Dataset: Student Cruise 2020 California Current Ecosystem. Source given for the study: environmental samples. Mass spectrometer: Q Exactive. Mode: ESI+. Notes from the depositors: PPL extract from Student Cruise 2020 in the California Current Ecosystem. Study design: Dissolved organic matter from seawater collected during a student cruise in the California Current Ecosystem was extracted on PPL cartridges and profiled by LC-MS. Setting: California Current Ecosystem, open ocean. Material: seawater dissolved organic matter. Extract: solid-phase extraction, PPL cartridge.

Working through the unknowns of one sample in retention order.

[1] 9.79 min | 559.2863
tall [over 25%]: 81.070 [C6H9+] 83.050 [C5H7O+] 91.055 [C7H7+] 93.070 [C7H9+] 95.050 [C6H7O+] 95.086 [C7H11+] 105.070 [C8H9+] 107.086 [C8H11+] 109.102 [C8H13+] 119.086 [C9H11+] 121.102 [C9H13+] 123.081 [C8H11O+] 131.086 [C10H11+] 133.101 [C10H13+] 135.080 [C9H11O+] 139.015 [C3H8O4P+] 145.101 [C11H13+] 147.117 [C11H15+] 149.096 [C10H13O+] 157.101 [C12H13+] 159.117 [C12H15+] 500.271
What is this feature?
Ion formula probably C28H48O7PS+. This scan alone may not settle the call. Estimated probability 0.79.

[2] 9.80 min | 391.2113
tall [over 25%]: 149.023 [C8H5O3+]
medium [5 to 25%]: 81.070 [C6H9+] 93.070 [C7H9+] 95.086 [C7H11+] 107.086 [C8H11+] 109.102 [C8H13+] 119.086 [C9H11+] 133.101 [C10H13+] 167.034 [C8H7O4+] 171.117 [C13H15+] 211.112 [C15H15O+] 225.128 [C16H17O+] 239.108 239.143 [C17H19O+] 253.159 [C18H21O+] 271.133 [C17H19O3+] 271.169 [C18H23O2+] 281.153 299.164 [C19H23O3+ loss of C3H8O3] 313.180 331.190 [C20H27O4+ loss of C2H4O2] 359.185 [C21H27O5+ loss of CH4O]
Identity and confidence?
Likely formula C22H30O6 ([M+H]+, ion C22H31O6+). Estimated probability 0.86.

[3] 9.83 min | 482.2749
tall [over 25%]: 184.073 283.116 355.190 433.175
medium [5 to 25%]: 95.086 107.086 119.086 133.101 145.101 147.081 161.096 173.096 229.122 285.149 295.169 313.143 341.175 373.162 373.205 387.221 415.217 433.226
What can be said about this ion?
Small ions: 173.096 C12H13O+, 161.096 C11H13O+, 145.101 C11H13+, 133.101 C10H13+, 119.086 C9H11+, 107.086 C8H11+, 95.086 C7H11+.

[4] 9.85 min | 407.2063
tall [over 25%]: 81.071 [C6H9+] 93.070 [C7H9+] 95.086 [C7H11+] 107.086 [C8H11+] 119.086 [C9H11+] 131.086 [C10H11+] 133.101 [C10H13+] 157.101 [C12H13+] 171.117 [C13H15+] 173.096 [C12H13O+] 209.134 [C16H17+] 213.127 [C15H17O+] 241.122 [C16H17O2+] 255.138 [C17H19O2+] 269.154 [C18H21O2+] 283.133 297.149 [C19H21O3+] 315.159 [C19H23O4+ loss of C3H8O3] 329.176 [C20H25O4+ loss of C2H6O3] 343.154 [C20H23O5+ loss of C2H8O2] 375.181 [C21H27O6+ loss of CH4O] 407.209 [precursor]
Which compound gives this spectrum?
Likely formula C22H30O7 ([M+H]+, ion C22H31O7+). Estimated probability 0.84.

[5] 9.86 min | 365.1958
tall [over 25%]: 95.086 [C7H11+] 97.102 [C7H13+] 105.070 [C8H9+] 107.086 [C8H11+] 109.101 [C8H13+] 119.086 [C9H11+] 121.101 [C9H13+] 131.085 [C10H11+] 133.101 [C10H13+] 145.101 [C11H13+] 159.117 [C12H15+] 171.117 [C13H15+] 173.133 [C13H17+] 185.133 [C14H17+] 213.127 [C15H17O+] 227.143 [C16H19O+] 231.138 [C15H19O2+] 255.138 [C17H19O2+] 273.149 [C17H21O3+ loss of C3H8O3] 287.164 [C18H23O3+ loss of C2H6O3] 301.144 [C18H21O4+ loss of C2H8O2] 333.169
What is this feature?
Likely formula C20H28O6 ([M+H]+, ion C20H29O6+). Estimated probability 0.84.

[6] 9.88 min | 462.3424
tall [over 25%]: 104.107 [C5H14NO+] 462.343 [precursor]
medium [5 to 25%]: 132.102 [C6H14NO2+]
short [up to 5%]: 81.071 86.097 93.070 95.086 102.038 107.086 119.086 121.102 133.101 145.102 157.101 161.097 162.058 177.091 215.107 339.155 395.183 413.195 424.362
What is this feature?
Tentatively LDGCC 14:0, CCCCCCCCCCCCCC(=O)OCC(O)COC(OCC[N+](C)(C)C)C(=O)[O-] or a related isomer (C24H47NO7, [M+H]+). Estimated probability 0.65.
Ranked candidates for C24H47NO7 [M+H]+: 0.43 LDGCC 14:0, CCCCCCCCCCCCCC(=O)OCC(O)COC(OCC[N+](C)(C)C)C(=O)[O-]; 0.57 something else

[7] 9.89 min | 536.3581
tall [over 25%]: 104.107 [C5H14NO+] 536.359 [precursor]
medium [5 to 25%]: 132.102 [C6H14NO2+]
short [up to 5%]: 86.097
Best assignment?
Ion formula probably C30H50NO7+. This scan alone may not settle the call. Estimated probability 0.79.

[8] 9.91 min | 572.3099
tall [over 25%]: 81.070 [C6H9+] 121.101 [C9H13+] 135.117 [C10H15+] 219.211 [C16H27+] 237.221 [C16H29O+] 311.258 329.269 [C19H37O4+]
medium [5 to 25%]: 79.055 [C6H7+] 83.086 [C6H11+] 93.070 [C7H9+] 95.086 [C7H11+] 97.065 [C6H9O+] 97.102 [C7H13+] 107.086 [C8H11+] 109.102 [C8H13+] 111.081 [C7H11O+] 111.117 [C8H15+] 123.117 [C9H15+] 137.133 [C10H17+] 149.132 [C11H17+] 163.148 [C12H19+] 255.232 [C16H31O2+]
What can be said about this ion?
Likely the lipid SQMG 16:1 (C25H46O11S, [M+NH4]+). Estimated probability 0.79.

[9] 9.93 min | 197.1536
tall [over 25%]: 141.091 [C8H13O2+ loss of C4H8] 197.154 [precursor]
medium [5 to 25%]: 81.070 [C6H9+] 83.050 [C5H7O+] 95.086 [C7H11+] 109.065 [C7H9O+ loss of C5H12O] 109.102 [C8H13+ loss of C4H8O2] 123.081 [C8H11O+ loss of C4H10O] 137.060 137.096 [C9H13O+ loss of C3H8O] 165.070 165.092 169.101 179.107
short [up to 5%]: 95.050 105.070 119.086 [C9H11+ loss of C3H10O2] 123.117 127.076 [C7H11O2+ loss of C5H10] 133.102 [C10H13+ loss of C2H8O2] 155.086 182.109
Best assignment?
Likely formula C12H20O2 ([M+H]+, ion C12H21O2+). Estimated probability 0.87.

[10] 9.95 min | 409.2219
tall [over 25%]: 145.101 [C11H13+] 187.112 [C13H15O+] 219.138 [C14H19O2+] 239.143 281.153 299.164
medium [5 to 25%]: 95.086 [C7H11+] 107.086 [C8H11+] 119.086 [C9H11+] 173.096 [C12H13O+] 189.128 [C13H17O+] 201.091 [C13H13O2+] 215.107 [C14H15O2+] 253.159 257.153 271.169 [C18H23O2+] 317.174 327.159 331.191 [C20H27O4+ loss of C2H6O3] 349.202 [C20H29O5+ loss of C2H4O2] 359.186 [C21H27O5+ loss of CH6O2] 377.199
Best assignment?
Likely formula C22H32O7 ([M+H]+, ion C22H33O7+). Estimated probability 0.97.

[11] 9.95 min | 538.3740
tall [over 25%]: 104.107 [C5H14NO+] 538.374 [precursor]
medium [5 to 25%]: 107.086 [C8H11+] 132.102 [C6H14NO2+] 178.108 [C7H16NO4+]
short [up to 5%]: 79.055 81.071 86.097 [C5H12N+] 93.070 95.050 95.086 105.071 109.065 119.086 [C9H11+] 121.101 131.086 133.101 [C10H13+] 135.081 157.101 159.117 161.096 489.201
Which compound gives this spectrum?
Likely LDGCC 20:4, CCC=CCC=CCC=CCC=CCCCCCCC(=O)OCC(O)COC(OCC[N+](C)(C)C)C(=O)[O-] or a close isomer (C30H51NO7, [M+H]+). Estimated probability 0.81.
Ranked candidates for C30H51NO7 [M+H]+: 0.35 LDGCC 20:4, CCC=CCC=CCC=CCC=CCCCCCCC(=O)OCC(O)COC(OCC[N+](C)(C)C)C(=O)[O-]; 0.65 something else

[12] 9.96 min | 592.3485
tall [over 25%]: 130.050 [C5H8NO3+] 134.081 [C5H12NO3+] 144.066 [C6H10NO3+] 190.071 [C7H12NO5+]
medium [5 to 25%]: 81.070 [C6H9+] 91.055 [C7H7+] 93.070 [C7H9+] 95.050 [C6H7O+] 95.086 [C7H11+] 105.070 [C8H9+] 107.086 [C8H11+] 109.065 [C7H9O+] 116.071 [C5H10NO2+] 119.086 [C9H11+] 121.102 [C9H13+] 131.086 [C10H11+] 133.101 [C10H13+] 135.081 [C9H11O+] 145.101 [C11H13+] 147.080 [C10H11O+] 258.280 [C16H36NO+] 592.356 [precursor]
Which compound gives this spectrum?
Ion formula probably C32H50NO9+. Estimated probability 0.75.

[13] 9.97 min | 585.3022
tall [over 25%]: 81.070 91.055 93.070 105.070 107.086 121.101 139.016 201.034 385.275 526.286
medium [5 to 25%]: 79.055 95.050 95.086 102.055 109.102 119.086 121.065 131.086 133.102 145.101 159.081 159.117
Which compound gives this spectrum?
Small ions: 159.117 C12H15+, 159.081 C11H11O+, 145.101 C11H13+, 133.102 C10H13+, 131.086 C10H11+, 121.101 C9H13+, 121.065 C8H9O+, 119.086 C9H11+, 109.102 C8H13+, 107.086 C8H11+, 105.070 C8H9+, 102.055 C4H8NO2+, 95.086 C7H11+, 95.050 C6H7O+, 93.070 C7H9+, 91.055 C7H7+, 81.070 C6H9+, 79.055 C6H7+. Commonly read as 91.055 (benzyl or tropylium), though other structures fit.

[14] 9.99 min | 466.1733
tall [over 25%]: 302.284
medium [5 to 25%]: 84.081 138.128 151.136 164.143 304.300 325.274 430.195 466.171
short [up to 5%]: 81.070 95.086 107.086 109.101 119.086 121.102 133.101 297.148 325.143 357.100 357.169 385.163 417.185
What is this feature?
Small ions: 164.143 C11H18N+, 138.128 C9H16N+, 84.081 C5H10N+. Commonly read as 84.081 (lysine or pipecolate immonium), though other structures fit.

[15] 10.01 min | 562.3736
tall [over 25%]: 104.107 [C5H14NO+] 562.374 [precursor]
medium [5 to 25%]: 132.102 [C6H14NO2+]
short [up to 5%]: 86.097 [C5H12N+] 178.107 [C7H16NO4+]
What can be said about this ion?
Tentatively LDGCC 22:6, CCC=CCC=CCC=CCC=CCC=CCC=CCCC(=O)OCC(O)COC(OCC[N+](C)(C)C)C(=O)[O-] or a related isomer (C32H51NO7, [M+H]+). Likely class: Glycerolipids. Estimated probability 0.67.
Ranked candidates for C32H51NO7 [M+H]+: 0.67 LDGCC 22:6, CCC=CCC=CCC=CCC=CCC=CCC=CCCC(=O)OCC(O)COC(OCC[N+](C)(C)C)C(=O)[O-]; 0.03 CCC=CCC=CCC=CCC=CCC=CCC=CCCC(=O)OC(CO)COC(OCC[N+](C)(C)C)C(=O)[O-] (in silico); 0.30 something else
